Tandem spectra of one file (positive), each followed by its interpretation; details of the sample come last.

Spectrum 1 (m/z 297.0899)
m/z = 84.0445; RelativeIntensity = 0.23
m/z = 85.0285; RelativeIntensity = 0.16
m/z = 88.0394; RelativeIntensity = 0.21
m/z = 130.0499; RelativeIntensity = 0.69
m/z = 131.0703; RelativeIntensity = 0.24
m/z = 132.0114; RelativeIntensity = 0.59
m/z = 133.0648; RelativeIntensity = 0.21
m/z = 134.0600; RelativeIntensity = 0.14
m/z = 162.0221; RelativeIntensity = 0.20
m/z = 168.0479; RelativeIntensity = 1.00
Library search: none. Ranked ion formulas (unconfirmed): C13H17N2O4S+ 0.65. Top candidate: [M+H]+ of C13H16N2O4S. If C13H17N2O4S+: fragments: 168.0479 C8H10NOS+, 162.0221 C5H8NO3S+, 134.0600 C8H8NO+, 133.0648 C9H9O+, 132.0114 C4H6NO2S+, 131.0703 C6H11O3+, 130.0499 C5H8NO3+, 88.0394 C3H6NO2+, 85.0285 C4H5O2+, 84.0445 C4H6NO+. Precursor loses C5H7NO3 to 168.0479. Observed at 2.4 min.

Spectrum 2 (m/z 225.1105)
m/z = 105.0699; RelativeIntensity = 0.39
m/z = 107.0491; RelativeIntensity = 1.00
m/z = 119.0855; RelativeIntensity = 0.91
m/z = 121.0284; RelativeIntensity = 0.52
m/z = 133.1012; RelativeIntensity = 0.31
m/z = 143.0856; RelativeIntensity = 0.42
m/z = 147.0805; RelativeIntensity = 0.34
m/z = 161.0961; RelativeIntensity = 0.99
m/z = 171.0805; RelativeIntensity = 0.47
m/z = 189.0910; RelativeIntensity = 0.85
C10H18NaO4+; most likely C10H18O4 as [M+Na]+. No structure assigned. Another ion of the same compound would help confirm this. (p = 0.83). Observed at 2.5 min.
Assigned peaks: 105.0699: C8H9+ | 107.0491: C7H7O+ | 119.0855: C9H11+ | 133.1012: C10H13+ | 147.0805: C10H11O+

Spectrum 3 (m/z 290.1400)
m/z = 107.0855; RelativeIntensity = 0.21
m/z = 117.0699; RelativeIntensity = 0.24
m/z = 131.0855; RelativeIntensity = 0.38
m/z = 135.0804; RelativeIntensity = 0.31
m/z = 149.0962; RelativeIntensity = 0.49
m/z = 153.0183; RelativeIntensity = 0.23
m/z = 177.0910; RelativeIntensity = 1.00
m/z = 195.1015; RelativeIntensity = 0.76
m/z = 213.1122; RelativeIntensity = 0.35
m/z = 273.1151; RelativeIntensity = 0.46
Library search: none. No formula scored well. Small ions: 149.0962 C10H13O+, 135.0804 C9H11O+, 131.0855 C10H11+, 117.0699 C9H9+, 107.0855 C8H11+. Observed at 2.4 min.

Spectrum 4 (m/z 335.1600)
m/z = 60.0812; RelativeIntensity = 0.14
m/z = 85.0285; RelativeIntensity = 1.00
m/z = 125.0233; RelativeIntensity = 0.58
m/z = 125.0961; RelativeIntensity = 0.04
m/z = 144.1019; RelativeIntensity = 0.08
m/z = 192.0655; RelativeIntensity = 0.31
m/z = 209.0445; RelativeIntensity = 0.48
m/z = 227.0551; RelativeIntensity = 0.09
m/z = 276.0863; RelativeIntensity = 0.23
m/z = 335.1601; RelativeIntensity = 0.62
C17H23N2O5+; most likely C17H22N2O5 as [M+H]+. No structure assigned. (p = 0.75). Observed at 2.4 min.
Assigned peaks: 60.0812: C3H10N+ | 85.0285: C4H5O2+ | 125.0233: C6H5O3+ | 125.0961: C8H13O+ | 144.1019: C7H14NO2+ | 192.0655: C10H10NO3+ | 209.0445: C10H9O5+ | 276.0863: C14H14NO5+ | 335.1601: C17H23N2O5+ (precursor)

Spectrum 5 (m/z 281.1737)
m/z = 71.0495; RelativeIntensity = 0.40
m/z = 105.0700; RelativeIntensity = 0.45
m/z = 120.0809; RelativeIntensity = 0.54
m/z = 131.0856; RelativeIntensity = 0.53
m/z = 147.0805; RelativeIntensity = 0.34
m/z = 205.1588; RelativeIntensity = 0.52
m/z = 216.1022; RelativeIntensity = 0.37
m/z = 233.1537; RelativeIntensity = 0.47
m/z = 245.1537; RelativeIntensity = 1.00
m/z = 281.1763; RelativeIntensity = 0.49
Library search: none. Ranked ion formulas (unconfirmed): C10H26N4O3P+ 0.11. Precursor loses 2 H2O to 245.1537. Small ions: 131.0856 C10H11+, 120.0809 C8H10N+, 105.0700 C8H9+, 71.0495 C4H7O+. Observed at 2.5 min.

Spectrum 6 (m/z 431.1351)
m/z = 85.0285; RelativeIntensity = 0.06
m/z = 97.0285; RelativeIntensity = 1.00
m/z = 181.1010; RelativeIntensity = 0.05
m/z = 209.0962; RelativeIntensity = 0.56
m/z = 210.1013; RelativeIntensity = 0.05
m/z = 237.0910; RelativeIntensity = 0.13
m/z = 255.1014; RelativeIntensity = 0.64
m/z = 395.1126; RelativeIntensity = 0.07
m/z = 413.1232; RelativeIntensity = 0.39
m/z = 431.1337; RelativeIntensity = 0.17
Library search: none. No formula scored well. Small ions: 97.0285 C5H5O2+, 85.0285 C4H5O2+. Observed at 2.4 min.

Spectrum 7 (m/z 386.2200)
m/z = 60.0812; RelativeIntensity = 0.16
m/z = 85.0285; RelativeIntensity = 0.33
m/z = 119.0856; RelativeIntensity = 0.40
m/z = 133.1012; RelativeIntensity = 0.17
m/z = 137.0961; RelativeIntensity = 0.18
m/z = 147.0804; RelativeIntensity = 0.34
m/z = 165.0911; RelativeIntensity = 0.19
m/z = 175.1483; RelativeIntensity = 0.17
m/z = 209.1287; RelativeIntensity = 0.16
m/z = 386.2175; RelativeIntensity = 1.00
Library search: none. Ranked ion formulas (unconfirmed): C18H33N3O4P+ 0.11. Small ions: 137.0961 C9H13O+, 133.1012 C10H13+, 119.0856 C9H11+, 85.0285 C4H5O2+, 60.0812 C3H10N+. Observed at 2.5 min.

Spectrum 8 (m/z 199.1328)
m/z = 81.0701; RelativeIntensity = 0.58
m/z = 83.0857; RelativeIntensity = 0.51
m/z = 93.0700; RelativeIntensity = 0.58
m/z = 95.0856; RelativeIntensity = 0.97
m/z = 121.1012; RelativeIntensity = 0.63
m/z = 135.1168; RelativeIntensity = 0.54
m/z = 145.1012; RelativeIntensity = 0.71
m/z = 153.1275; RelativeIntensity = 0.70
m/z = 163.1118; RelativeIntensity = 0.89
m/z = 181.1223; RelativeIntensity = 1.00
C11H19O3+; most likely C11H18O3 as [M+H]+. No structure assigned. (p = 0.86). Observed at 2.5 min.
Assigned peaks: 81.0701: C6H9+ | 83.0857: C6H11+ | 93.0700: C7H9+ | 95.0856: C7H11+ | 121.1012: C9H13+ | 135.1168: C10H15+ | 145.1012: C11H13+ | 153.1275: C10H17O+ | 163.1118: C11H15O+ | 181.1223: C11H17O2+

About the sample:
Organism or sample type: Homo sapiens
MS platform: Q Exactive
Method: C18 positive ESI, Q Exactive
Material: urine
Extract: methanol
Clinical group: healthy
Project: Amerindians UrbanizationGradient
Repository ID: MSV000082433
